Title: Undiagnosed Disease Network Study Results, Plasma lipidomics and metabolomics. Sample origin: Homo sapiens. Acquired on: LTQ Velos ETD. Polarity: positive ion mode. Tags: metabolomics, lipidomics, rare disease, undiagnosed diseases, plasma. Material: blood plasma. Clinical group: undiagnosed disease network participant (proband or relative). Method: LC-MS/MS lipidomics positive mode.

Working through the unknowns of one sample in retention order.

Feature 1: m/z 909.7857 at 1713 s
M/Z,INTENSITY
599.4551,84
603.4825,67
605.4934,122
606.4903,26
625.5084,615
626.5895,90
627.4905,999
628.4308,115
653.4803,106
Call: Ion formula C57H106NaO6+; adduct and structure open. A better scan would help confirm this.

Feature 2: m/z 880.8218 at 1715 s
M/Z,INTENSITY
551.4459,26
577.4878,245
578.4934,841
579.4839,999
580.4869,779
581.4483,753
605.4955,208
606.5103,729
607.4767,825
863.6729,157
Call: Tentative composition C55H108NO6+. What was isolated is the M+2 isotope of that ion.

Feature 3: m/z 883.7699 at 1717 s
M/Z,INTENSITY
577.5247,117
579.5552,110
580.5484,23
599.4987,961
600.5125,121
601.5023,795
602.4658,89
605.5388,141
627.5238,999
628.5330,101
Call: Tentative composition C55H104NaO6+. A better scan would help confirm this.

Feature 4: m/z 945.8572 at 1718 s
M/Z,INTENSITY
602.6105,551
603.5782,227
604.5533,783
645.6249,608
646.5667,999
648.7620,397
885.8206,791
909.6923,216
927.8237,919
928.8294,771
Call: Tentative composition C59H113N2O6+. Another ion of the same compound would help confirm this.

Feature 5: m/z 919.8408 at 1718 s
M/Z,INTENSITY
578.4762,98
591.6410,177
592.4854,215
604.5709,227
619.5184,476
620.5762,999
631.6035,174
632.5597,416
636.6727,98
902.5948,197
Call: Ion formula C57H111N2O6+; adduct and structure open. Another ion of the same compound would help confirm this.

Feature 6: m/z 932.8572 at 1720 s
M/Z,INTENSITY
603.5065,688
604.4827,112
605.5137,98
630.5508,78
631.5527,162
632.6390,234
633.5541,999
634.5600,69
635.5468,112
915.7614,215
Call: Tentative composition C59H114NO6+. Some main peaks are unassigned, so the spectrum may be mixed.

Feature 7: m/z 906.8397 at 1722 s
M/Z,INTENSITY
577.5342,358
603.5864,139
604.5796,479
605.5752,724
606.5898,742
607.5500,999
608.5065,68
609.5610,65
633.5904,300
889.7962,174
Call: Tentative composition C57H110NO6+. What was isolated is the M+2 isotope of that ion.

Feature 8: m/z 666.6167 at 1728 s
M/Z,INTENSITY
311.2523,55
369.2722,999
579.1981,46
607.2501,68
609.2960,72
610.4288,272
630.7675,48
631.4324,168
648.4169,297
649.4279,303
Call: Tentative composition C45H80NO2+. A better scan would help confirm this. Some main peaks are unassigned, so the spectrum may be mixed.

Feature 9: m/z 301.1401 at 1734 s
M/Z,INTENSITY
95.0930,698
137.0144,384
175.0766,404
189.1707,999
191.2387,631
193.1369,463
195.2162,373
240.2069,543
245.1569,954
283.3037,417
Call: Tentative composition C16H22NaO4+. A better scan would help confirm this.

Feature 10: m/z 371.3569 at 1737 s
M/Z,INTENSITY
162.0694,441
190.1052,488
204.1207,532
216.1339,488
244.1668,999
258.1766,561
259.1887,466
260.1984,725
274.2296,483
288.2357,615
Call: Tentative composition C27H45+. What was isolated is the M+2 isotope of that ion.

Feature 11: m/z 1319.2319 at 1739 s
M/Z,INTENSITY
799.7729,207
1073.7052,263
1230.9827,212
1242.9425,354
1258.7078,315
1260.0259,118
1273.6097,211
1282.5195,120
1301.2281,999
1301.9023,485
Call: Ion formula C90H160NO4+; adduct and structure open. Another ion of the same compound would help confirm this.

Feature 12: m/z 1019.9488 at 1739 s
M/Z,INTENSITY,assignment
95.0853,117,C7H11+
109.1010,107,C8H13+
135.1170,93,C10H15+
147.1167,137,C11H15+
149.1324,94,C11H17+
161.1325,136,C12H17+
369.3516,359,C27H45+
689.6249,93,C48H81O2+
737.6957,125,C54H89+
1019.9510,999,precursor
Call: C72H123O2+; most likely C72H122O2 as [M+H]+. No structure assigned. A better scan would help confirm this.
Candidates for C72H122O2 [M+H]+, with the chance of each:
- CC(C)CCCC(C)C1CCC2C3CC=C4CC(CCCCCCCCC=CCCCCCCCC(=O)OC5CCC6(C)C(=CCC7C6CCC6(C)C(C(C)CCCC(C)C)CCC76)C5)CCC4(C)C3CCC12C (25%)
- something else (75%)

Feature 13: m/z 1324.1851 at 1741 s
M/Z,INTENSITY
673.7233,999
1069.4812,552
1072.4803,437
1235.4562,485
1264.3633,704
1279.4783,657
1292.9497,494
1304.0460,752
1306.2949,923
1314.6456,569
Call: Tentative composition C90H156NaO4+. Another ion of the same compound would help confirm this.

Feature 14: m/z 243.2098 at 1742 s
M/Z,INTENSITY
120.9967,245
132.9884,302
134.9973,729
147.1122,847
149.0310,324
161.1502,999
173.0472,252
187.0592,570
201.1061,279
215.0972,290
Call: Ion formula C18H27+; adduct and structure open. A better scan would help confirm this. Some main peaks are unassigned, so the spectrum may be mixed.

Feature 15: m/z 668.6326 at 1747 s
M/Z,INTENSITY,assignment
195.1836,46,
283.2721,98,
301.2668,133,
369.3036,999,C25H39NO+•
581.3696,47,
592.5157,47,
632.7073,48,
650.7217,76,
651.6920,66,
659.9203,46,
Call: Tentative composition C45H82NO2+. A better scan would help confirm this.

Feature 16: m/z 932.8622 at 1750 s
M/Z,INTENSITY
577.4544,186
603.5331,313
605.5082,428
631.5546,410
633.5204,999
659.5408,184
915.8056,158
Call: Ion formula C59H114NO6+; adduct and structure open. Some main peaks are unassigned, so the spectrum may be mixed.

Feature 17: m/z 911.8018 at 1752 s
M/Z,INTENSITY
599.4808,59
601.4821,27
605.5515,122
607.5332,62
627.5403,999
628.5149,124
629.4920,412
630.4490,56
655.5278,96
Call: Ion formula C57H108NaO6+; adduct and structure open. A better scan would help confirm this. Some main peaks are unassigned, so the spectrum may be mixed.

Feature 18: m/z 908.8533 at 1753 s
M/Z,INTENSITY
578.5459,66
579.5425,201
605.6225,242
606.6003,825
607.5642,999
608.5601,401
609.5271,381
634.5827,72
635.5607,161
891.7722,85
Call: Tentative composition C57H112NO6+. What was isolated is the M+2 isotope of that ion.

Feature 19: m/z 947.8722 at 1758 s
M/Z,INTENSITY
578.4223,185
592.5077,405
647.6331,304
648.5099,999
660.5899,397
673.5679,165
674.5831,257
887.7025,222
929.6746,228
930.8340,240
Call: Tentative composition C59H115N2O6+. Another ion of the same compound would help confirm this.

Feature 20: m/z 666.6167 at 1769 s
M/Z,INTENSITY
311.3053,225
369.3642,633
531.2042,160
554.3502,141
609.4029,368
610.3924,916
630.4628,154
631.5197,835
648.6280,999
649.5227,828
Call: Tentative composition C45H80NO2+. A better scan would help confirm this. Some main peaks are unassigned, so the spectrum may be mixed.

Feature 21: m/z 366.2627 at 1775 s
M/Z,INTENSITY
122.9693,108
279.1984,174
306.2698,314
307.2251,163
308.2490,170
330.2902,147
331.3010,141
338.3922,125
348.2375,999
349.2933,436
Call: Tentative composition C21H36NO4+. Some main peaks are unassigned, so the spectrum may be mixed.

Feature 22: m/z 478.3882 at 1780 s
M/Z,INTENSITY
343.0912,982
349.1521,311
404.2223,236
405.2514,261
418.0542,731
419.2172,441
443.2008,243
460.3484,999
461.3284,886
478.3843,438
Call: Tentative composition C29H52NO4+. A better scan would help confirm this. Some main peaks are unassigned, so the spectrum may be mixed.

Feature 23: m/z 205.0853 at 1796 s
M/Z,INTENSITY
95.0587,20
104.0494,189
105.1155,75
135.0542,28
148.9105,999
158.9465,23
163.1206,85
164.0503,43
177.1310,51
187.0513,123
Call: Ion formula C12H13O3+; adduct and structure open. A better scan would help confirm this. Some main peaks are unassigned, so the spectrum may be mixed.

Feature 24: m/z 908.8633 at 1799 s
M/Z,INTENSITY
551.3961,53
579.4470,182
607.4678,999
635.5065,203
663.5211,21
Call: Ion formula C57H114NO6+; adduct and structure open. A better scan would help confirm this. Some main peaks are unassigned, so the spectrum may be mixed.

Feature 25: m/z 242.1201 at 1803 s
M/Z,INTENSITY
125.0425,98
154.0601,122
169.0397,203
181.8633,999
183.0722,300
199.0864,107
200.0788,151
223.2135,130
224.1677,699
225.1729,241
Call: Tentative composition C12H20NO2S+. A better scan would help confirm this. Some main peaks are unassigned, so the spectrum may be mixed.

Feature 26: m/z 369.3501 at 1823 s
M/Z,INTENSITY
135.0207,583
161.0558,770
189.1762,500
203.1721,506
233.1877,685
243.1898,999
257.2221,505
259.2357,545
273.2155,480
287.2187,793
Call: Ion formula C27H45+; adduct and structure open. A better scan would help confirm this. Some main peaks are unassigned, so the spectrum may be mixed.

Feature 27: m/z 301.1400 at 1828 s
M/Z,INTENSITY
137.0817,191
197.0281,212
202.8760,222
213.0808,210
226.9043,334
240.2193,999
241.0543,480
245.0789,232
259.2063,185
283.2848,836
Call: Tentative composition C16H22NaO4+. A better scan would help confirm this.

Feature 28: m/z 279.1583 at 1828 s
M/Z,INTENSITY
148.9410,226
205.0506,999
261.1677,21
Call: Tentative composition C16H23O4+. Some main peaks are unassigned, so the spectrum may be mixed.

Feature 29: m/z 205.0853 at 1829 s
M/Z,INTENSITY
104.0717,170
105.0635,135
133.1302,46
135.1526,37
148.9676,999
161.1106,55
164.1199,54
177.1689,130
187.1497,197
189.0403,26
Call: Tentative composition C12H13O3+. A better scan would help confirm this. Some main peaks are unassigned, so the spectrum may be mixed.

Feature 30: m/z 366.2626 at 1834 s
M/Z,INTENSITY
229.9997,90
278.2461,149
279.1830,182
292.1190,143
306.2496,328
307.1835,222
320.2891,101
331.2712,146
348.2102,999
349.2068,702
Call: Tentative composition C21H36NO4+. A better scan would help confirm this. Some main peaks are unassigned, so the spectrum may be mixed.

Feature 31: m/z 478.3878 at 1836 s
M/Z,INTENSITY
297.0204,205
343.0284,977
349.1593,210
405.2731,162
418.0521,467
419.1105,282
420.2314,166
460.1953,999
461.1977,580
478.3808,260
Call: Tentative composition C29H52NO4+. A better scan would help confirm this. Some main peaks are unassigned, so the spectrum may be mixed.

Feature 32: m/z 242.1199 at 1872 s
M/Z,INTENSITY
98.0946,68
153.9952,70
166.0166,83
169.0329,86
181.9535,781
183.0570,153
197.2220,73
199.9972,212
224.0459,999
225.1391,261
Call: Tentative composition C12H20NO2S+. A better scan would help confirm this. Some main peaks are unassigned, so the spectrum may be mixed.

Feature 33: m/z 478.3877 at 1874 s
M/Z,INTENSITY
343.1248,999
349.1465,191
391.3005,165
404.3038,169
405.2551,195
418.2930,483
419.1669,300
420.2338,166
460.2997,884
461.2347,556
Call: Tentative composition C29H52NO4+. A better scan would help confirm this. Some main peaks are unassigned, so the spectrum may be mixed.

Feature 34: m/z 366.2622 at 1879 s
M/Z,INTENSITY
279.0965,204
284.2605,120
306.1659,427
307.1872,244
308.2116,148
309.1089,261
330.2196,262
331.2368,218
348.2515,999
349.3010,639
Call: Ion formula C21H36NO4+; adduct and structure open. A better scan would help confirm this. Some main peaks are unassigned, so the spectrum may be mixed.
